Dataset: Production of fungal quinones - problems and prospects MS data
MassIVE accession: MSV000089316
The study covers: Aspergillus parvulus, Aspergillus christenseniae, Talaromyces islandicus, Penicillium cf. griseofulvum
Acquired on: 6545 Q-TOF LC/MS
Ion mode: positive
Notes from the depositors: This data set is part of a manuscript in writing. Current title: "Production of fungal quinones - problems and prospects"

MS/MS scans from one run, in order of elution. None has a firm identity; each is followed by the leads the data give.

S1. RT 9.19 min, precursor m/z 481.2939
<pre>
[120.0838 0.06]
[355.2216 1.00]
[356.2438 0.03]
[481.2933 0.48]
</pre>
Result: Likely formula C28H42O5 ([M+Na]+, ion C28H42NaO5+). This scan alone may not settle the call. Confidence 0.72.
Assigned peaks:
  355.2216 C21H32NaO3+
  481.2933 C28H42NaO5+ precursor
Chance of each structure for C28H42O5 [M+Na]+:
  Chaxine B, CC(C)C(C)C=CC(C)C1CCC2C(=CC(=O)OC3(C)CCC(O)CC3=O)C(=O)CCC21C 0.29
  not listed 0.71

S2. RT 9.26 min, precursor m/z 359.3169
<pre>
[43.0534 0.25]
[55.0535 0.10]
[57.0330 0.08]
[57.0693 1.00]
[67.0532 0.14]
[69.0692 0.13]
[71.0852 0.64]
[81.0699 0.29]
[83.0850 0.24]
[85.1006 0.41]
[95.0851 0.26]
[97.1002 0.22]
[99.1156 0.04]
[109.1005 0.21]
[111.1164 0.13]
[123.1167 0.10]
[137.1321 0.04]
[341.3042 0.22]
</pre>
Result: Ion formula C21H43O4+; adduct and structure open. This scan alone may not settle the call. Confidence 0.93.
Assigned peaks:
  43.0534 C3H7+
  55.0535 C4H7+
  57.0330 C3H5O+
  57.0693 C4H9+
  67.0532 C5H7+
  69.0692 C5H9+
  71.0852 C5H11+
  81.0699 C6H9+
  83.0850 C6H11+
  85.1006 C6H13+
  95.0851 C7H11+
  97.1002 C7H13+
  99.1156 C7H15+
  109.1005 C8H13+
  111.1164 C8H15+
  123.1167 C9H15+
  137.1321 C10H17+
  341.3042 C21H41O3+ loss of H2O

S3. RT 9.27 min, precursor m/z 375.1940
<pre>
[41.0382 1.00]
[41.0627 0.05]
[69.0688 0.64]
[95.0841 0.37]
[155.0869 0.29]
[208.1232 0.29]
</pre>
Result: Likely formula C23H28O3 ([M+Na]+, ion C23H28NaO3+). This ion alone may not settle the call. Confidence 0.71.
Assigned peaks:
  41.0382 C3H5+
  69.0688 C5H9+

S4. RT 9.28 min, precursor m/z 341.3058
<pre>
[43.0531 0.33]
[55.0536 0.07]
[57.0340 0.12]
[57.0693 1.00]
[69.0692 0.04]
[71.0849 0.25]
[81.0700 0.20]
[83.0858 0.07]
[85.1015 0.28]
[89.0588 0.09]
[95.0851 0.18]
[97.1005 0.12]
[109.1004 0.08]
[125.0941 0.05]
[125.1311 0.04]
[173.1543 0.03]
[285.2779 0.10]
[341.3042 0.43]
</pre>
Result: Likely the lipid MG 18:0 (C21H42O4, [M+H-H2O]+). Confidence 0.79.
Assigned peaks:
  43.0531 C3H7+
  55.0536 C4H7+
  57.0340 C3H5O+
  57.0693 C4H9+
  71.0849 C5H11+
  81.0700 C6H9+
  83.0858 C6H11+
  85.1015 C6H13+
  95.0851 C7H11+
  97.1005 C7H13+
  109.1004 C8H13+
  125.0941 C8H13O+
  285.2779 C18H37O2+ loss of C3H4O
  341.3042 C21H41O3+ precursor

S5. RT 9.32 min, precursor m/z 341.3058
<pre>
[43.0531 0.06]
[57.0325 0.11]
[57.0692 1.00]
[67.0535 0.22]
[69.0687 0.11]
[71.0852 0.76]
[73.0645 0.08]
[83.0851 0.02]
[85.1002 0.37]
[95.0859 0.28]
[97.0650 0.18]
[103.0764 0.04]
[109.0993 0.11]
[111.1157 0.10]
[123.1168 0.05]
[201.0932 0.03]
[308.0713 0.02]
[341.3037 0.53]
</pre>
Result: Likely the lipid MG 18:0 (C21H42O4, [M+H-H2O]+). Confidence 0.79.
Assigned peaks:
  43.0531 C3H7+
  57.0325 C3H5O+
  57.0692 C4H9+
  67.0535 C5H7+
  69.0687 C5H9+
  71.0852 C5H11+
  73.0645 C4H9O+
  85.1002 C6H13+
  95.0859 C7H11+
  97.0650 C6H9O+
  103.0764 C5H11O2+
  109.0993 C8H13+
  111.1157 C8H15+
  123.1168 C9H15+
  341.3037 C21H41O3+ precursor

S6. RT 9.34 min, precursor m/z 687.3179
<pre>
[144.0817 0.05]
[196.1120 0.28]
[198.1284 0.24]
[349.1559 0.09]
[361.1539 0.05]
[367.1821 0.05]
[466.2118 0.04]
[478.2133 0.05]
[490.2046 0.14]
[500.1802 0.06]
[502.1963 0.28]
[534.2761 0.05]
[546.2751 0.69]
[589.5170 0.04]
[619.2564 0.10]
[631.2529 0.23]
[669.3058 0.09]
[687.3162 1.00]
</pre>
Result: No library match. Formula: undetermined. Neutral losses: H2O to 669.3058, C4H8 to 631.2529.

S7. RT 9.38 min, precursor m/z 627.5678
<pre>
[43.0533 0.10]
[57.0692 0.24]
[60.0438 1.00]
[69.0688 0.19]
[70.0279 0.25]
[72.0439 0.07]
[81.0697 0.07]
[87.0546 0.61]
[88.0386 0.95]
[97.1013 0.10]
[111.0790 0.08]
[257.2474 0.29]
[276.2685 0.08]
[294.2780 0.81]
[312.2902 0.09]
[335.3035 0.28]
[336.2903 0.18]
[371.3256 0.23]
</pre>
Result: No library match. Ranked ion formulas (unconfirmed): C37H75N2O5+, score 0.20. Small ions: 97.1013 C7H13+, 88.0386 C3H6NO2+, 87.0546 C3H7N2O+, 81.0697 C6H9+, 72.0439 C3H6NO+, 70.0279 C3H4NO+, 69.0688 C5H9+, 60.0438 C2H6NO+, 57.0692 C4H9+, 43.0533 C3H7+.

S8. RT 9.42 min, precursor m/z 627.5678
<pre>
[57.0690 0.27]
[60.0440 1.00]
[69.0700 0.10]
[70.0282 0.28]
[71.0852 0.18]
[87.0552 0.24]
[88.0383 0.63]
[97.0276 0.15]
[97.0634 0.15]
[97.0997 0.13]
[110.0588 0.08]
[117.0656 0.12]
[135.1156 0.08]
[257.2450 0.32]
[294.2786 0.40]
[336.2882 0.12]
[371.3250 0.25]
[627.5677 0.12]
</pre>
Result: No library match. Ranked ion formulas (unconfirmed): C37H75N2O5+, score 0.20. Small ions: 97.0997 C7H13+, 88.0383 C3H6NO2+, 87.0552 C3H7N2O+, 71.0852 C5H11+, 70.0282 C3H4NO+, 69.0700 C5H9+, 60.0440 C2H6NO+, 57.0690 C4H9+.

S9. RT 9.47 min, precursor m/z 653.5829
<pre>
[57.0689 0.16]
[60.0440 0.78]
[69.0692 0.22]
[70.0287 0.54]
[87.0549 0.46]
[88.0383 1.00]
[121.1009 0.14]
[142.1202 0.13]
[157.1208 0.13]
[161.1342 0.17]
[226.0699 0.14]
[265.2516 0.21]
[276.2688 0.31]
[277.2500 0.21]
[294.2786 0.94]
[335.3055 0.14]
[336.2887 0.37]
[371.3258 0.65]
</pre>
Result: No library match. Ranked ion formulas (unconfirmed): C39H77N2O5+, score 0.19. Small ions: 121.1009 C9H13+, 88.0383 C3H6NO2+, 87.0549 C3H7N2O+, 70.0287 C3H4NO+, 69.0692 C5H9+, 60.0440 C2H6NO+, 57.0689 C4H9+.

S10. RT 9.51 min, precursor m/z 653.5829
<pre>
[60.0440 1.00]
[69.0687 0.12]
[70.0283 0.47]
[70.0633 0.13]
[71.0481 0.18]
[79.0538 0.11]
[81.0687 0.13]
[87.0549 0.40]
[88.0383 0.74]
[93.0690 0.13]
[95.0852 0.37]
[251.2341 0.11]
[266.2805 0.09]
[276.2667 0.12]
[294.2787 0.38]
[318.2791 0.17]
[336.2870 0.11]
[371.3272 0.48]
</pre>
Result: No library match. Ranked ion formulas (unconfirmed): C39H77N2O5+, score 0.14. Small ions: 95.0852 C7H11+, 88.0383 C3H6NO2+, 87.0549 C3H7N2O+, 70.0283 C3H4NO+, 69.0687 C5H9+, 60.0440 C2H6NO+.

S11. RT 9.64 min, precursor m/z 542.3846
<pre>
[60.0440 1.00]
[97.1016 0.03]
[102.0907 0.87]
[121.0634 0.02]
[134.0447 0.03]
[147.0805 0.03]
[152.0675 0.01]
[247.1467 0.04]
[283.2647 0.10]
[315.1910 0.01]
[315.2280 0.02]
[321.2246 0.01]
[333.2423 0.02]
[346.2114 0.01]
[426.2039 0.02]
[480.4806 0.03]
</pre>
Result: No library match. Ranked ion formulas (unconfirmed): C33H52NO5+, score 0.34. Small ions: 60.0440 C2H6NO+.

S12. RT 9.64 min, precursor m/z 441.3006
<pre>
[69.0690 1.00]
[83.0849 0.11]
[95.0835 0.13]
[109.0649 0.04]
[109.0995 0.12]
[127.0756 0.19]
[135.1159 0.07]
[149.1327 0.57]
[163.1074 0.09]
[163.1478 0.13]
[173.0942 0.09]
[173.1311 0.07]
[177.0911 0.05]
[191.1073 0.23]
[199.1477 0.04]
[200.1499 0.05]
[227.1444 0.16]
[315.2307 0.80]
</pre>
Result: Likely formula C28H40O4 ([M+H]+, ion C28H41O4+). This scan alone may not settle the call. Confidence 0.79.
Assigned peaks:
  69.0690 C5H9+
  83.0849 C6H11+
  109.0649 C7H9O+
  109.0995 C8H13+
  127.0756 C7H11O2+
  135.1159 C10H15+
  149.1327 C11H17+
  163.1478 C12H19+
  173.0942 C12H13O+
  173.1311 C13H17+
  177.0911 C11H13O2+
  191.1073 C12H15O2+
  315.2307 C21H31O2+
Chance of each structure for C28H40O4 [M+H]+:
  Jiangxienone, CC(C)C(C)C=CC(C)C1CCC2C(=CC(=O)OC3(C)CCC=CC3=O)C(=O)CCC21C 0.12
  not listed 0.88

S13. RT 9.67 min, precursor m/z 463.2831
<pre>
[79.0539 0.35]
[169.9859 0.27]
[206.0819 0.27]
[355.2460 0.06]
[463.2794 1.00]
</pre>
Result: Best ion formula, uncertain: C28H40NaO4+. This scan alone may not settle the call.

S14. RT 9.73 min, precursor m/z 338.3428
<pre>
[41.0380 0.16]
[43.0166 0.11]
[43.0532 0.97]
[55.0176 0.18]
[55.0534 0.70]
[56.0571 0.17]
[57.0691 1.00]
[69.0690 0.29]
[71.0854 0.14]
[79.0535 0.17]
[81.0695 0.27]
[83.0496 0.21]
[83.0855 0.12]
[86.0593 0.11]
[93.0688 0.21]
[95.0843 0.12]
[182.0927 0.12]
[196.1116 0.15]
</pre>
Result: Likely formula C22H43NO ([M+H]+, ion C22H44NO+). Confidence 0.90.
Assigned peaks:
  41.0380 C3H5+
  43.0166 C2H3O+
  43.0532 C3H7+
  55.0176 C3H3O+
  55.0534 C4H7+
  57.0691 C4H9+
  69.0690 C5H9+
  71.0854 C5H11+
  79.0535 C6H7+
  81.0695 C6H9+
  83.0496 C5H7O+
  83.0855 C6H11+
  86.0593 C4H8NO+
  93.0688 C7H9+
  95.0843 C7H11+

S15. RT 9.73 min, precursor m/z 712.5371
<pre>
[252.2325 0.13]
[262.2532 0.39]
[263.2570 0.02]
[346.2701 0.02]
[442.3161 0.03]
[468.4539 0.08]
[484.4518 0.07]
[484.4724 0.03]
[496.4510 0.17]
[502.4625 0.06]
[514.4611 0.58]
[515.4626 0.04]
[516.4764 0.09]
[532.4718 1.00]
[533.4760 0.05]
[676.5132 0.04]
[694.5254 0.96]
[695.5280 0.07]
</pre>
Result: Likely the lipid HexCer 34:3;O3 (C40H73NO9, [M+H]+). This scan alone may not settle the call. Confidence 0.82.
Assigned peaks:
  252.2325 C16H30NO+
  262.2532 C18H32N+
  468.4539 C33H58N+
  484.4518 C33H58NO+
  502.4625 C33H60NO2+
  514.4611 C34H60NO2+
  516.4764 C34H62NO2+
  532.4718 C34H62NO3+
  694.5254 C40H72NO8+ loss of H2O

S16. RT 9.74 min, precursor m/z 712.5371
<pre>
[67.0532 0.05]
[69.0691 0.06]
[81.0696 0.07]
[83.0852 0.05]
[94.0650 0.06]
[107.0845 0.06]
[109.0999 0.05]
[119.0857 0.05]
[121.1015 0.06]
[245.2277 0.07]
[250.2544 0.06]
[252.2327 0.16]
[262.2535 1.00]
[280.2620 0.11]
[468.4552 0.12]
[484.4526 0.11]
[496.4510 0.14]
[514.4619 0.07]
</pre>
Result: Likely the lipid HexCer 34:3;O3 (C40H73NO9, [M+H]+). Confidence 0.86.
Assigned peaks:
  67.0532 C5H7+
  69.0691 C5H9+
  81.0696 C6H9+
  83.0852 C6H11+
  94.0650 C6H8N+
  107.0845 C8H11+
  109.0999 C8H13+
  119.0857 C9H11+
  121.1015 C9H13+
  245.2277 C18H29+
  252.2327 C16H30NO+
  262.2535 C18H32N+
  280.2620 C18H34NO+
  468.4552 C33H58N+
  484.4526 C33H58NO+
  514.4619 C34H60NO2+

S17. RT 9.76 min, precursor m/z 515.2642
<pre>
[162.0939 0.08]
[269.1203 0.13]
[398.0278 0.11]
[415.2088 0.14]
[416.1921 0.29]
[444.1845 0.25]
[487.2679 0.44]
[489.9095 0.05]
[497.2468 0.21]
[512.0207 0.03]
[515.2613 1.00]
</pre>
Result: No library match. Formula: undetermined. Neutral losses: H2O to 497.2468, CO to 487.2679.

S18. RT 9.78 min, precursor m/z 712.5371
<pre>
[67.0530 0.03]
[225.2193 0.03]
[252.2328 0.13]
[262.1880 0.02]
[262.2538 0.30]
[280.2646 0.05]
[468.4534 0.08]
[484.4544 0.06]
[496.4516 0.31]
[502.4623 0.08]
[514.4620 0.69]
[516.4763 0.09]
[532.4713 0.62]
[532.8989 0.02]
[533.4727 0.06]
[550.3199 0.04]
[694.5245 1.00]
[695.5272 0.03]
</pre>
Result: Likely the lipid HexCer 34:3;O3 (C40H73NO9, [M+H]+). This scan alone may not settle the call. Confidence 0.87.
Assigned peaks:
  252.2328 C16H30NO+
  262.2538 C18H32N+
  280.2646 C18H34NO+
  468.4534 C33H58N+
  502.4623 C33H60NO2+
  514.4620 C34H60NO2+
  516.4763 C34H62NO2+
  532.4713 C34H62NO3+
  694.5245 C40H72NO8+ loss of H2O

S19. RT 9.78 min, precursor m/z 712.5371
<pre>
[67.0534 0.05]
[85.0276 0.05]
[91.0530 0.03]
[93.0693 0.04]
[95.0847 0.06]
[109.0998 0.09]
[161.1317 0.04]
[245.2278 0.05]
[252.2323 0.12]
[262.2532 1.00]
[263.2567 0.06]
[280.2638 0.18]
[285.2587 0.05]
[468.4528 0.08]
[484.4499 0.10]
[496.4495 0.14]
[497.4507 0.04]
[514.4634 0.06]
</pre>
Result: Likely the lipid HexCer 34:3;O3 (C40H73NO9, [M+H]+). Confidence 0.83.
Assigned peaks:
  67.0534 C5H7+
  85.0276 C4H5O2+
  95.0847 C7H11+
  109.0998 C8H13+
  161.1317 C12H17+
  252.2323 C16H30NO+
  262.2532 C18H32N+
  280.2638 C18H34NO+
  285.2587 C21H33+
  468.4528 C33H58N+
  484.4499 C33H58NO+
  514.4634 C34H60NO2+

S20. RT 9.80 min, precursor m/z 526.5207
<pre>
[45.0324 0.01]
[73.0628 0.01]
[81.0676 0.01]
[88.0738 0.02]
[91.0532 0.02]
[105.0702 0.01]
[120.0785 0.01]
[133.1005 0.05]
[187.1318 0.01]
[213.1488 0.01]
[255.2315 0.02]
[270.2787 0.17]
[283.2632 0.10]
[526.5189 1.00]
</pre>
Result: Best ion formula, uncertain: C33H68NO3+. Confidence 0.79.
Assigned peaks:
  45.0324 C2H5O+
  91.0532 C7H7+
  105.0702 C8H9+
  133.1005 C10H13+
  187.1318 C10H19O3+
  213.1488 C12H21O3+
  255.2315 C16H31O2+
  270.2787 C17H36NO+
  283.2632 C18H35O2+
  526.5189 C33H68NO3+ precursor
Chance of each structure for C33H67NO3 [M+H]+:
  CCCCCCCCCCCCCCCC(=O)OCCN(CCO)CCCCCCCCCCCCC (in silico) 0.13
  not listed 0.87

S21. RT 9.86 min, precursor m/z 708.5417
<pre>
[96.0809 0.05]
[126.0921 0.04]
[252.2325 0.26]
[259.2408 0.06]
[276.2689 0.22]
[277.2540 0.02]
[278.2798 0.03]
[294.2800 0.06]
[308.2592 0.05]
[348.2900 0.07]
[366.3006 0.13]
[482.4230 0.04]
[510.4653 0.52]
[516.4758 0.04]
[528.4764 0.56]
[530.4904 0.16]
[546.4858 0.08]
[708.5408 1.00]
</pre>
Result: Best ion formula, uncertain: C41H74NO8+. This scan alone may not settle the call. Confidence 0.76.
Assigned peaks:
  96.0809 C6H10N+
  126.0921 C7H12NO+
  252.2325 C16H30NO+
  259.2408 C19H31+
  276.2689 C19H34N+
  277.2540 C19H33O+
  294.2800 C19H36NO+
  308.2592 C19H34NO2+
  348.2900 C22H38NO2+
  366.3006 C22H40NO3+
  482.4230 C29H56NO4+
  510.4653 C35H60NO+
  516.4758 C34H62NO2+
  528.4764 C35H62NO2+
  530.4904 C35H64NO2+
  546.4858 C35H64NO3+
  708.5408 C41H74NO8+ precursor

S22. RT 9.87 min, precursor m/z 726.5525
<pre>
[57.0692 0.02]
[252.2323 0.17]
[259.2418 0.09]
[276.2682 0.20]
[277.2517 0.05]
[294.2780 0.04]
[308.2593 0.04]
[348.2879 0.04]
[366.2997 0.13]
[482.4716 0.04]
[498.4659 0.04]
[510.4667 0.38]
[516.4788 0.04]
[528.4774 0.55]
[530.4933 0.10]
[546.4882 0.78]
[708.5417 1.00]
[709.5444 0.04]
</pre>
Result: Likely the lipid HexCer 35:3;O3 (C41H75NO9, [M+H]+). Confidence 0.88.
Assigned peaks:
  252.2323 C16H30NO+
  259.2418 C19H31+
  276.2682 C19H34N+
  277.2517 C19H33O+
  294.2780 C19H36NO+
  366.2997 C22H40NO3+
  482.4716 C34H60N+
  528.4774 C35H62NO2+
  530.4933 C35H64NO2+
  546.4882 C35H64NO3+
  708.5417 C41H74NO8+ loss of H2O

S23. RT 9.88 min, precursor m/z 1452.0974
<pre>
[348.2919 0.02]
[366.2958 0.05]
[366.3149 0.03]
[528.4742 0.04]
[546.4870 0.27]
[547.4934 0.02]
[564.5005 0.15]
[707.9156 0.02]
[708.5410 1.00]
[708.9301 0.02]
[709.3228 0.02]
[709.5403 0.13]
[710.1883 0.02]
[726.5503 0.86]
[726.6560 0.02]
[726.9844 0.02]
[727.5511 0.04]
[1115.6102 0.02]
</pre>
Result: Ion formula C82H151N2O18+; adduct and structure open. This ion alone may not settle the call. Some main peaks are unassigned, so the spectrum may be mixed.

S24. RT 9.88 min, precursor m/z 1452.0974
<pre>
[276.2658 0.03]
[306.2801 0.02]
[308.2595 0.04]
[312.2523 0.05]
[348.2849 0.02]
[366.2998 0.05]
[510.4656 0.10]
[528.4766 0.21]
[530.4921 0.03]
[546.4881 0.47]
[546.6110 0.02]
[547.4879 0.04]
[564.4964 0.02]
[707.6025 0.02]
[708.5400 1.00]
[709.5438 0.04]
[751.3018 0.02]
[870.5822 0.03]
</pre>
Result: Ion formula C82H151N2O18+; adduct and structure open. This ion alone may not settle the call. Some main peaks are unassigned, so the spectrum may be mixed.

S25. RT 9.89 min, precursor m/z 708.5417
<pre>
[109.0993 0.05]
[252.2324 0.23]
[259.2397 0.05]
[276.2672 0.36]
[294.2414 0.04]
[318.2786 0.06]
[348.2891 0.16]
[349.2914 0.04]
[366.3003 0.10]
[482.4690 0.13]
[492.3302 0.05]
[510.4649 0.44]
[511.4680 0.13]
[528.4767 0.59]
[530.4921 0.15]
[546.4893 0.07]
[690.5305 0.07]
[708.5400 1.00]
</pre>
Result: Tentatively the lipid HexCer 35:4;O2 (C41H73NO8, [M+H]+). Confidence 0.59.
Assigned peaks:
  109.0993 C8H13+
  252.2324 C16H30NO+
  259.2397 C19H31+
  276.2672 C19H34N+
  294.2414 C18H32NO2+
  318.2786 C21H36NO+
  348.2891 C22H38NO2+
  366.3003 C22H40NO3+
  482.4690 C34H60N+
  492.3302 C28H46NO6+
  510.4649 C35H60NO+
  528.4767 C35H62NO2+
  530.4921 C35H64NO2+
  546.4893 C35H64NO3+
  690.5305 C41H72NO7+ loss of H2O
  708.5400 C41H74NO8+ precursor
